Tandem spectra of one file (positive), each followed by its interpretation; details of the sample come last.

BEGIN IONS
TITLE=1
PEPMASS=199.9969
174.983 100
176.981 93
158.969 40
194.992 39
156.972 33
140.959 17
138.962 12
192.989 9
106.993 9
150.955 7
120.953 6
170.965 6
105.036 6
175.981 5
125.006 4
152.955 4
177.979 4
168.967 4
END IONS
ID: Reads as inorganic or metal-containing ion. Confidence 0.80. Retention time: 169 s.

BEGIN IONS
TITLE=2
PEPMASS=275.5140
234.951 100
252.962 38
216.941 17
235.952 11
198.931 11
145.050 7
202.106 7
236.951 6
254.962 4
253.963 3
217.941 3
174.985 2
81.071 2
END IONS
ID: Reads as inorganic or metal-containing ion. Confidence 0.80. Retention time: 179 s.

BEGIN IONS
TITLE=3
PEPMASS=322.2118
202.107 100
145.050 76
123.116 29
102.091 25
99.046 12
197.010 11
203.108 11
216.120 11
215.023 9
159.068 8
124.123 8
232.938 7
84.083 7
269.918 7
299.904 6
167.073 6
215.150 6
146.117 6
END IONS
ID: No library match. Formula: undetermined. Low-mass fragments fit 84.083 C5H10N+. Retention time: 188 s.

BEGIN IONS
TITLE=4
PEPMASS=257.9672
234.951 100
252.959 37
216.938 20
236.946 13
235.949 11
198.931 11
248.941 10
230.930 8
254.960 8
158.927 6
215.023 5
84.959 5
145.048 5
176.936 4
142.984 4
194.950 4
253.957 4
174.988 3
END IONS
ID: Reads as inorganic or metal-containing ion. Confidence 0.80. Retention time: 191 s.

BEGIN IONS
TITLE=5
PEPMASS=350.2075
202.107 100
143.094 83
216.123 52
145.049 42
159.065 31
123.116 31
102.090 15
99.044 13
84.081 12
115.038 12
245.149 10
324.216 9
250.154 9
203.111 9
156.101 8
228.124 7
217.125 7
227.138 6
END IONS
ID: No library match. Formula candidates: C18H28N3O4+ (score 0.26, explains 91%). Low-mass fragments fit 84.081 C5H10N+. Retention time: 189 s.

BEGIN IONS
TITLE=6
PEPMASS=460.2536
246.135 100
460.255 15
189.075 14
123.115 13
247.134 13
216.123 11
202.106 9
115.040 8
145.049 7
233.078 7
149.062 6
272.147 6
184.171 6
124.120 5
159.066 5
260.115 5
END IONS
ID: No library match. Formula candidates: C22H38NO9+ (score 0.53, explains 90%); C20H39NNaO9+ (score 0.24, explains 96%). Top candidate: [M+NH4]+ of C22H34O9. Assuming C22H38NO9+: fragments: 272.147 C13H22NO5+, 260.115 C11H18NO6+, 247.134 C15H19O3+, 246.135 C11H20NO5+, 216.123 C10H18NO4+, 202.106 C9H16NO4+, 189.075 C8H13O5+, 184.171 C11H22NO+, 159.066 C7H11O4+, 149.062 C9H9O2+, 145.049 C6H9O4+, 123.115 C9H15+, 115.040 C5H7O3+. Retention time: 185 s.

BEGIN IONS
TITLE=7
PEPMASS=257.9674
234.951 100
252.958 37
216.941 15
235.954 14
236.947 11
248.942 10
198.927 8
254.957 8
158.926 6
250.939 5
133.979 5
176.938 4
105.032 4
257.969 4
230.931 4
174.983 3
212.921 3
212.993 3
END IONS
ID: Reads as inorganic or metal-containing ion. Confidence 0.80. Retention time: 196 s.

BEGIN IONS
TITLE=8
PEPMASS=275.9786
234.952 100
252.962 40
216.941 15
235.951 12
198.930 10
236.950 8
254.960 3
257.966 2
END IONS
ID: Reads as inorganic or metal-containing ion. Confidence 0.80. Retention time: 197 s.

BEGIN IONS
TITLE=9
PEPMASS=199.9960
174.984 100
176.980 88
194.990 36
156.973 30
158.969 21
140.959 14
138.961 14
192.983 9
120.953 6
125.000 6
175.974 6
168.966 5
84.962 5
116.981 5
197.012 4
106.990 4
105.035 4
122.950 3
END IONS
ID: Reads as inorganic or metal-containing ion. Confidence 0.80. Retention time: 182 s.

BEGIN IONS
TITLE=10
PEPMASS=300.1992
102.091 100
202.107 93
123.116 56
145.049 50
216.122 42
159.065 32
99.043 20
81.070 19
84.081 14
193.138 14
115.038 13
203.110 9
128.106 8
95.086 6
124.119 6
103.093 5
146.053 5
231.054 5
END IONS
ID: Probably not a sample metabolite as such: magnesium adduct ion, MgC12H31NO4Na+. Confidence 0.56. Retention time: 179 s.

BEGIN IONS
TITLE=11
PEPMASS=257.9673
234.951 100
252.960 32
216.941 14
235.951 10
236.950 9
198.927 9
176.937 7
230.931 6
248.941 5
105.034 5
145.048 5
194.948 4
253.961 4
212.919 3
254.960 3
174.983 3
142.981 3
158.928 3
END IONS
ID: Reads as inorganic or metal-containing ion. Confidence 0.80. Retention time: 195 s.

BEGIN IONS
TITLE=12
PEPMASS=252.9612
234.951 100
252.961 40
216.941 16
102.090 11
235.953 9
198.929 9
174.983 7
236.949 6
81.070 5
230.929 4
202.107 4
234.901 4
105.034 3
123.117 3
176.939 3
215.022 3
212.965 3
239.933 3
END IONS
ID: Reads as inorganic or metal-containing ion. Confidence 0.80. Retention time: 167 s.

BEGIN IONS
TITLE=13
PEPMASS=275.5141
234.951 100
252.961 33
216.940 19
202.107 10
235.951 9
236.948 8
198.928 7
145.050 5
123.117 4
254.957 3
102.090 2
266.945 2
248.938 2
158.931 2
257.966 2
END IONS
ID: Reads as inorganic or metal-containing ion. Confidence 0.80. Retention time: 189 s.

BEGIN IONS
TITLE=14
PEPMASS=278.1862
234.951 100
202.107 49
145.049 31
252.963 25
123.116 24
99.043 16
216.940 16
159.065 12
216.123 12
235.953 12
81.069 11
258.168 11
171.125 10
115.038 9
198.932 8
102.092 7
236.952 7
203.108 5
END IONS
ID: Best ion formula, uncertain: C15H24N3O2+. This scan alone may not settle the call. Much of the strong signal is not assigned to this ion. Retention time: 181 s.

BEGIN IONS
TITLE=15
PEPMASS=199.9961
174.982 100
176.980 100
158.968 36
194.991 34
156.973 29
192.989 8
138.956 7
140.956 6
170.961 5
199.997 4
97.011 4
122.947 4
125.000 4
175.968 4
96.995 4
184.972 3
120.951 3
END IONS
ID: Reads as inorganic or metal-containing ion. Confidence 0.80. Retention time: 172 s.

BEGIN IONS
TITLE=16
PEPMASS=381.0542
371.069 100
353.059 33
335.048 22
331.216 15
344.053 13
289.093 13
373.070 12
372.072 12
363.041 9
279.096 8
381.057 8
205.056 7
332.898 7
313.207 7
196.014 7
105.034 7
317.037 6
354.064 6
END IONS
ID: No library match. Formula: undetermined. Neutral losses: CO to 353.059, CH2O2 to 335.048. Retention time: 159 s.

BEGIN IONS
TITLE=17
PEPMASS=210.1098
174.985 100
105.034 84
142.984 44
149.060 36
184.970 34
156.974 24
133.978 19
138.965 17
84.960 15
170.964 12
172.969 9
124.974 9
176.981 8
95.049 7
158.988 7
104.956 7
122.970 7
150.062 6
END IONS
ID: Reads as inorganic or metal-containing ion. This scan alone may not settle the call. Confidence 0.78. Retention time: 172 s.

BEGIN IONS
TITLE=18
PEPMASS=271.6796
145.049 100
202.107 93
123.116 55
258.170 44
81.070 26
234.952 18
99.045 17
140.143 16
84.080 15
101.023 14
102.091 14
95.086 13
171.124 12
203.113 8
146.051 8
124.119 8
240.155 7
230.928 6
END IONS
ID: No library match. Formula: undetermined. Retention time: 164 s.

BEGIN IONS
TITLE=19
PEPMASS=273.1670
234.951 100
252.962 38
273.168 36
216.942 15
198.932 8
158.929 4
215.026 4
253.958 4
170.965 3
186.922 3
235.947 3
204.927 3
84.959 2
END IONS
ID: Reads as inorganic or metal-containing ion. Confidence 0.80. Retention time: 198 s.

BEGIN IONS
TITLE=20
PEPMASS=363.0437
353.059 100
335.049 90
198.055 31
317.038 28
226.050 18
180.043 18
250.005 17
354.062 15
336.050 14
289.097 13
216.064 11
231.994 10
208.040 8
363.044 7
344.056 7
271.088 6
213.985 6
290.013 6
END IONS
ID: Reads as metal adduct ion. Confidence 0.56. Retention time: 157 s.

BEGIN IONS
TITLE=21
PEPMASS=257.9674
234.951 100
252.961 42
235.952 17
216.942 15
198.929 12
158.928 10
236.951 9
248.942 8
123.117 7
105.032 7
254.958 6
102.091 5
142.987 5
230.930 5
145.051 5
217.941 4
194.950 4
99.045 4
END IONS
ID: Reads as inorganic or metal-containing ion. Confidence 0.80. Retention time: 186 s.

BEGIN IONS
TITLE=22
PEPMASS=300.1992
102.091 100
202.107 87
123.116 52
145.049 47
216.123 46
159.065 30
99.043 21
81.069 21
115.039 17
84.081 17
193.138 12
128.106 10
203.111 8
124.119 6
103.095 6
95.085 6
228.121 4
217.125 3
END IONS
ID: Probably not a sample metabolite as such: magnesium adduct ion, MgC12H31NO4Na+. Confidence 0.56. Retention time: 178 s.

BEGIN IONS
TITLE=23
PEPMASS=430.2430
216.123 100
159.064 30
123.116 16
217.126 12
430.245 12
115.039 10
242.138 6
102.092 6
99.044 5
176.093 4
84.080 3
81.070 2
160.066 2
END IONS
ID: [M+H]+ of C21H35NO8, probably COC(=O)CCC(=O)OCCN1C(C)(C)CC(OC(=O)CCC(=O)OC)CC1(C)C. Class: Carboxylic acids and derivatives. Confidence 0.78. Retention time: 202 s.
Candidates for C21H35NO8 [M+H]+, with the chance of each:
- COC(=O)CCC(=O)OCCN1C(C)(C)CC(OC(=O)CCC(=O)OC)CC1(C)C 0.78
- something else 0.22
Assigned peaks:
- 99.044 C5H7O2+
- 102.092 C5H12NO+
- 115.039 C5H7O3+ (piece *C(=O)CCC(=O)OC)
- 123.116 C9H15+
- 159.064 C7H11O4+ (piece *CCOC(=O)CCC(=O)OC)
- 216.123 C10H18NO4+
- 242.138 C12H20NO4+
- 430.245 C21H36NO8+ precursor

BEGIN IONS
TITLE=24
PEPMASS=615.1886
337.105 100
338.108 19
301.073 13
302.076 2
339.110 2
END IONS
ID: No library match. Formula candidates: C34H31O11+ (score 0.14, explains 100%); C27H35O16+ (score 0.11, explains 100%). Retention time: 157 s.

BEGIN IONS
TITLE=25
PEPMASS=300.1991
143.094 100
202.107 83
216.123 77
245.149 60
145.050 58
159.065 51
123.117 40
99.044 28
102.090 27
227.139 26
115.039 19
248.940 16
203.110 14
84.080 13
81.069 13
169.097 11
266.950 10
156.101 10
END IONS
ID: Best ion formula, uncertain: C12H30NO7+. This spectrum alone may not be enough to confirm it. Confidence 0.54. Retention time: 170 s.
Assigned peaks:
- 81.069 C6H9+
- 99.044 C5H7O2+
- 115.039 C5H7O3+
- 123.117 C9H15+
- 145.050 C6H9O4+
- 156.101 C8H14NO2+
- 159.065 C7H11O4+
- 202.107 C9H16NO4+
- 216.123 C10H18NO4+

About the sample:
Acquired on: impact
Method: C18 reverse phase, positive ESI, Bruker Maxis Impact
Run type: blank
Title: SEED Grants - - Fecal
MassIVE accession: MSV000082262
